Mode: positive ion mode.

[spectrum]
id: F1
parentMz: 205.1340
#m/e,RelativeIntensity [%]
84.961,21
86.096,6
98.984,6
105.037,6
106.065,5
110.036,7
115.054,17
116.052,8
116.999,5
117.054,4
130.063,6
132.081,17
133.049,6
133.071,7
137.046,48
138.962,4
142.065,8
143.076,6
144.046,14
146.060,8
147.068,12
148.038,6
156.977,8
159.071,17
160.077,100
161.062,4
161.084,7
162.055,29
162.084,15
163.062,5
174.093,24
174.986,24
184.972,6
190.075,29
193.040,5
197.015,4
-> Ion formula probably C12H17N2O+. Some main peaks are unassigned, so the spectrum may be mixed. Elutes at 0.6 min.

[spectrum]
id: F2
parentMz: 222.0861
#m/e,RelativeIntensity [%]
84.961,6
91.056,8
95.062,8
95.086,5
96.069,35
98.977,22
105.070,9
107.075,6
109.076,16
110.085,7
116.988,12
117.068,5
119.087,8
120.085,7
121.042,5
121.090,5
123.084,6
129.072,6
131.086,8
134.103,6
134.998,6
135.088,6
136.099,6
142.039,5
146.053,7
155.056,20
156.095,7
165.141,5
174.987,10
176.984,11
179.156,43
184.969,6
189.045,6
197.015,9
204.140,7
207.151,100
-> By mass alone: 95.086 C7H11+, 95.062 C5H7N2+. No confident formula. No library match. Elutes at 2.7 min.

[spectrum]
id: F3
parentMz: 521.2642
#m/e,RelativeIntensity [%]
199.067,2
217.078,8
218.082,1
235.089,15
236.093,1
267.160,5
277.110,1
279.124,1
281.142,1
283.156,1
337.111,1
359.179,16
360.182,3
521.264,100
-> Ion formula probably C22H42NaO12+. Another ion of the same compound would help confirm this. Elutes at 3.0 min.

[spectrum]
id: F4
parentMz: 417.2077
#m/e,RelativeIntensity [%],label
72.081,4,C4H10N+
123.046,33,C7H7O2+
165.057,22,
199.068,7,
215.062,6,
217.077,21,C15H9N2+
219.111,5,
233.073,12,
235.089,31,
236.132,100,
237.135,18,
253.158,61,
254.160,9,
259.108,4,C14H15N2O3+
275.085,6,
359.179,5,
415.169,5,
417.210,9,
-> C22H29N2O6+; most likely C22H28N2O6 as [M+H]+. No structure assigned. A better scan would help confirm this. Confidence 0.79. Elutes at 3.0 min.
Structure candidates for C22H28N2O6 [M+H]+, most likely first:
O=C(CCc1ccc(O)c(O)c1)NCCCCNC(=O)CCc1ccc(O)c(O)c1 (in silico) 0.15
O=C(CCc1ccc(O)cc1O)NCCCCNC(=O)CCc1ccc(O)cc1O 0.03
something else 0.82

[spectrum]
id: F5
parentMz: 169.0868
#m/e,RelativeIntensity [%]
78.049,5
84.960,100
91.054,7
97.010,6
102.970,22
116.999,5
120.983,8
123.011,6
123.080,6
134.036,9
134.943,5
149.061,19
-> Ion formula probably C9H13O3+. Some main peaks are unassigned, so the spectrum may be mixed. Elutes at 2.2 min.

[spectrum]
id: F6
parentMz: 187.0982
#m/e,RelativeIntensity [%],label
67.055,10,C5H7+
79.054,35,C6H7+
81.070,22,C6H9+
84.962,10,
91.055,12,C7H7+ (loss of C2H8O4)
93.070,10,C7H9+ (loss of C2H6O4)
95.050,13,C6H7O+ (loss of C3H8O3)
95.086,68,C7H11+ (loss of C2H4O4)
96.091,9,
103.056,8,C8H7+ (loss of CH8O4)
105.045,23,
105.071,32,C8H9+ (loss of CH6O4)
107.050,100,C7H7O+ (loss of C2H8O3)
108.054,10,
113.060,5,C6H9O2+ (loss of C3H6O2)
123.081,52,C8H11O+ (loss of CH2O2 + H2O)
124.084,6,
125.062,6,
132.999,10,
151.010,15,
156.977,6,
159.013,8,
169.019,19,
174.985,23,
-> C9H15O4+; most likely C9H14O4 as [M+H]+. No structure assigned. A better scan would help confirm this. Confidence 0.90. Elutes at 2.6 min.

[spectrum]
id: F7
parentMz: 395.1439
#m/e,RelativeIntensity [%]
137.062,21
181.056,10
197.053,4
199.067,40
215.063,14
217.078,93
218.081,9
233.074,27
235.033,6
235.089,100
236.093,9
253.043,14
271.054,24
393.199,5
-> Candidate ion formulas, none certain: C22H23N2O3S+ (score 0.31, explains 91%); C18H23N2O8+ (score 0.10, explains 90%). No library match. Elutes at 3.1 min.

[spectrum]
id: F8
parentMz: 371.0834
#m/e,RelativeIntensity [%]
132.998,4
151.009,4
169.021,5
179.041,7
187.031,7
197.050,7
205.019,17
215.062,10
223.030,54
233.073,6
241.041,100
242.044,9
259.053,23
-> Likely metal adduct ion. Confidence 0.77. Elutes at 2.5 min.

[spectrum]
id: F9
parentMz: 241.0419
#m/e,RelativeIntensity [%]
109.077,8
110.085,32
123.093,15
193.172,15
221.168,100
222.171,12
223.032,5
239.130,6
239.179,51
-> By mass alone: 109.077 C6H9N2+. No confident formula. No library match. Elutes at 2.9 min.

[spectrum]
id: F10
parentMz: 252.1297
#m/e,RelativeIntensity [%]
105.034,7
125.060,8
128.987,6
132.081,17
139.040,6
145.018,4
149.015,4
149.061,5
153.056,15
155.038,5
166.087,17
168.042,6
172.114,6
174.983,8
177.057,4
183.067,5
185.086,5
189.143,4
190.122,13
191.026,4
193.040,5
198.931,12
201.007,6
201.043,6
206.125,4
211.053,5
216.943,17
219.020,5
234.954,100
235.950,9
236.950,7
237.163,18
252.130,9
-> Likely inorganic or metal-containing ion. A better scan would help confirm this. Confidence 0.78. Elutes at 2.2 min.

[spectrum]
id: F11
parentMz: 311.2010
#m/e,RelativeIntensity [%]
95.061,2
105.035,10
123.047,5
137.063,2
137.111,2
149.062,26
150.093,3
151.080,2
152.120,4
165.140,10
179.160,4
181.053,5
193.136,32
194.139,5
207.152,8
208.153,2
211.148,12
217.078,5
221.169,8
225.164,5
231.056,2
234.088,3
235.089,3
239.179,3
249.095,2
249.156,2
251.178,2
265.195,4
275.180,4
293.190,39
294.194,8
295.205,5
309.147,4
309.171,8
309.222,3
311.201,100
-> Ion formula probably C16H27N2O4+. A better scan would help confirm this. Elutes at 3.0 min.

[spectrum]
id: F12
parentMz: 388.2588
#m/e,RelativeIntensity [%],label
87.046,8,C4H7O2+
89.061,100,C4H9O2+
90.065,5,
105.071,5,C8H9+
107.050,6,C7H7O+
119.087,5,C9H11+
121.066,17,C8H9O+
131.074,4,
133.088,90,C6H13O3+
134.091,6,
137.098,22,C9H13O+
149.060,6,C9H9O2+
161.135,8,
177.115,27,
195.013,5,
205.019,11,
220.993,22,
223.031,35,
239.004,38,
240.006,5,
241.041,31,
244.086,5,
259.051,6,
262.102,4,
283.180,5,
327.206,5,
351.036,8,
371.230,8,C16H35O9+ (loss of NH3)
386.231,7,
-> The ion is C16H38NO9+. Likely class: Organooxygen compounds. A better scan would help confirm this. Confidence 0.95. Elutes at 2.8 min.

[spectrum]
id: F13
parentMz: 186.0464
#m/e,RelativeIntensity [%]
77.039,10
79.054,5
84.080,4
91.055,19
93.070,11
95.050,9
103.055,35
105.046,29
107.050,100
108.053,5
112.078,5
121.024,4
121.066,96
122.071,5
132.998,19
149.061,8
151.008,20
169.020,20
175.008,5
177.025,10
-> Mass differences fit NH3 to 169.020, H2O + NH3 to 151.008. No confident formula. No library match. Elutes at 2.8 min.

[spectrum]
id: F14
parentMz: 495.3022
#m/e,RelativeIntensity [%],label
84.082,1,C5H10N+
98.098,1,C6H12N+
100.076,3,C5H10NO+
112.113,6,C7H14N+
129.140,4,C7H17N2+
155.120,8,C8H15N2O+
171.151,1,C9H19N2O+
213.094,2,C14H13O2+
225.093,6,C15H13O2+
229.206,2,C11H25N4O+
253.090,2,
271.100,2,
283.154,4,C16H19N4O+
324.163,2,C20H22NO3+
350.180,4,
367.203,1,
368.192,1,
369.188,1,C26H25O2+
407.240,1,
421.217,8,C25H29N2O4+ (loss of C3H10N2)
422.219,2,
423.229,1,C25H31N2O4+ (loss of C3H8N2)
452.258,8,C26H34N3O4+ (loss of C2H5N)
453.264,3,
466.275,28,C27H36N3O4+ (loss of CH3N)
467.278,9,
468.282,1,
478.275,11,C28H36N3O4+ (loss of NH3)
479.279,4,
495.302,100,C28H39N4O4+ (precursor)
-> C28H39N4O4+; most likely C28H38N4O4 as [M+H]+. No structure assigned. Likely class: Macrolactams. Confidence 0.77. Elutes at 2.8 min.
Structure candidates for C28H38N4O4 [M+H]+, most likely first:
O=C1CC2NCCCNCCCCN(CCCN1)C(=O)CCc1ccc(O)c(c1)Oc1ccc2cc1 (in silico) 0.17
something else 0.83

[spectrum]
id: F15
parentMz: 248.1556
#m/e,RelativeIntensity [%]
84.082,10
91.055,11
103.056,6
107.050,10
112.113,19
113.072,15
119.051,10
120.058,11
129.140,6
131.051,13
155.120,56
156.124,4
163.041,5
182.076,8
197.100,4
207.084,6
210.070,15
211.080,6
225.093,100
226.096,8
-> By mass alone: 155.120 C8H15N2O+, 129.140 C7H17N2+, 113.072 C5H9N2O+, 112.113 C7H14N+, 84.082 C5H10N+. No confident formula. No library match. Elutes at 2.8 min.

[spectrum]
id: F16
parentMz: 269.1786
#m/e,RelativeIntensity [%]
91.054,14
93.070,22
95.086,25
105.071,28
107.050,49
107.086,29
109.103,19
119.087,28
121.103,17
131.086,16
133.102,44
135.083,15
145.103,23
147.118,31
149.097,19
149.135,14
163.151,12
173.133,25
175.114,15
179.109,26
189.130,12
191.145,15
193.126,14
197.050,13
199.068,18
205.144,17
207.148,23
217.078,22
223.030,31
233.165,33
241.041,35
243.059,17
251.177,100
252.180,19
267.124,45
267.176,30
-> Ion formula probably C15H25O4+. A better scan would help confirm this. Elutes at 2.6 min.

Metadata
Sample origin: Homo sapiens
Mass spectrometer: impact
Material: feces
Clinical group: type 1 diabetes
Method: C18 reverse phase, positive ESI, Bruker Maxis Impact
Extract: methanol-water (1:1)
Data set: SEED Grants - - Fecal
Keywords: GNPS, SEED Grants, Metabolomics, Fecal
